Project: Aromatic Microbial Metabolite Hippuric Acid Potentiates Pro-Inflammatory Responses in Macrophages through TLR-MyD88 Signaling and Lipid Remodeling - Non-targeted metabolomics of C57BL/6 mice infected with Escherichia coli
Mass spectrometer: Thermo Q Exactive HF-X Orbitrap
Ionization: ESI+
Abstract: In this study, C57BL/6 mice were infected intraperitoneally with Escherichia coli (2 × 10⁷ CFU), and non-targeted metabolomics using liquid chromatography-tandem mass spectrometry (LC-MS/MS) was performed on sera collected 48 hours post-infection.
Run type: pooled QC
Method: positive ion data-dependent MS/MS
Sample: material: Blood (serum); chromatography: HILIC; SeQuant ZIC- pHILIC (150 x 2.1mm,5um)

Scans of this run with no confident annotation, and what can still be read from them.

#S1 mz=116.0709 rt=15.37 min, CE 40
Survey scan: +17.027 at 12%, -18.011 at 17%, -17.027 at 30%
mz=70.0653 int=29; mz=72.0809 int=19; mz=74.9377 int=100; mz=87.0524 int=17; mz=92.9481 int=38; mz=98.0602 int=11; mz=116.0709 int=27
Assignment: Likely formula C5H9NO2 ([M+H]+, ion C5H10NO2+).

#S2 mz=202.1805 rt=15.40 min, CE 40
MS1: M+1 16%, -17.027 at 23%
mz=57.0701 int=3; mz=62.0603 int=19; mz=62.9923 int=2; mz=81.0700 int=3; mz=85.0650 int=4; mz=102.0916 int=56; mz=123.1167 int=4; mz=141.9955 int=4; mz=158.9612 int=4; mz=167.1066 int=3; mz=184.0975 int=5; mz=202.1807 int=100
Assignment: Tentatively 4-Hydroxy-1-(2-hydroxyethyl)-2,2,6,6-tetramethylpiperidine, CC1(C)CC(O)CC(C)(C)N1CCO or a related isomer (C11H23NO2, [M+H]+). Likely class: Piperidines. Confidence 0.52.
Possible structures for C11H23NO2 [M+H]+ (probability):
38% 4-Hydroxy-1-(2-hydroxyethyl)-2,2,6,6-tetramethylpiperidine, CC1(C)CC(O)CC(C)(C)N1CCO
4% 1-(2-hydroxyethyl)-2,2,5,6-tetramethylpiperidin-4-ol, CC1C(O)CC(C)(C)N(CCO)C1C
4% 1-(2-hydroxyethyl)-2,2,5,5-tetramethylpiperidin-4-ol, CC1(C)CN(CCO)C(C)(C)CC1O
54% something else
Fragment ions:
57.0701 C4H9+ (loss of C7H15NO2)
62.0603 C2H8NO+ (loss of C9H16O)
81.0700 C6H9+ (loss of C5H15NO2)
85.0650 C5H9O+ (loss of C6H15NO)
102.0916 C5H12NO+ (loss of C6H12O)
123.1167 C9H15+ (loss of C2H9NO2)
202.1807 C11H24NO2+ precursor

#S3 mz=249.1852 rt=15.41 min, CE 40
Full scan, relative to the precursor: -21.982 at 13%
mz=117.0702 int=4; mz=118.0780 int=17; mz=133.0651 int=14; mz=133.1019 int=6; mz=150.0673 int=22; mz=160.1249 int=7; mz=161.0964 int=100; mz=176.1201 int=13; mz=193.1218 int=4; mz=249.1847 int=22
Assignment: Likely formula C16H24O2 ([M+H]+, ion C16H25O2+). Confidence 0.76.
Fragment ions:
118.0780 C9H10+•
133.0651 C9H9O+ (loss of C7H16O)
133.1019 C10H13+ (loss of C6H12O2)
150.0673 C9H10O2+•
161.0964 C11H13O+ (loss of C5H12O)
176.1201 C12H16O+•
249.1847 C16H25O2+ precursor

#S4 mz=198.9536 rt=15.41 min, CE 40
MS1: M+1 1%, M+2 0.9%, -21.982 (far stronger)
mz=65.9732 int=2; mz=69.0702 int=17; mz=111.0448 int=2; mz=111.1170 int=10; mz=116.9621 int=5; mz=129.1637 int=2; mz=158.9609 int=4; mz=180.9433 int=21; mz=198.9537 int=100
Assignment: Likely Medronic acid, O=P(O)(O)CP(=O)(O)O (CH6O6P2, [M+Na]+).

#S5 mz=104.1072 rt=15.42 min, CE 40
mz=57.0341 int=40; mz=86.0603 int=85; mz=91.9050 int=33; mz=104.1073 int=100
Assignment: Tentative composition C5H14NO+. The spectrum may be mixed.

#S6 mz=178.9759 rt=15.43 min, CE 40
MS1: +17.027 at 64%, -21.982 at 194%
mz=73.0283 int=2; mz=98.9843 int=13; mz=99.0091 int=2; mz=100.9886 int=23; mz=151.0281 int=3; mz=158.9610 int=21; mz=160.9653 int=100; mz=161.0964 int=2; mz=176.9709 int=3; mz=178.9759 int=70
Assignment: Reads as inorganic or metal-containing ion. Confidence 0.80.

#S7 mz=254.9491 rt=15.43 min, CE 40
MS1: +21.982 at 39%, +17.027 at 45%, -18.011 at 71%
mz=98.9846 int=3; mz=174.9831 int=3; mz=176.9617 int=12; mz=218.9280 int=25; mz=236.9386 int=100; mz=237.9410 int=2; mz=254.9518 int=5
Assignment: Reads as inorganic or metal-containing ion. Confidence 0.80.

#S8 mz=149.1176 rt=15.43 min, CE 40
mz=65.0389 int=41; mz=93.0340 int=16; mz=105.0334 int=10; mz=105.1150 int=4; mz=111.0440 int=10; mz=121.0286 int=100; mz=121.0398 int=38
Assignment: Tentative composition C7H17O3+. The spectrum may be mixed.
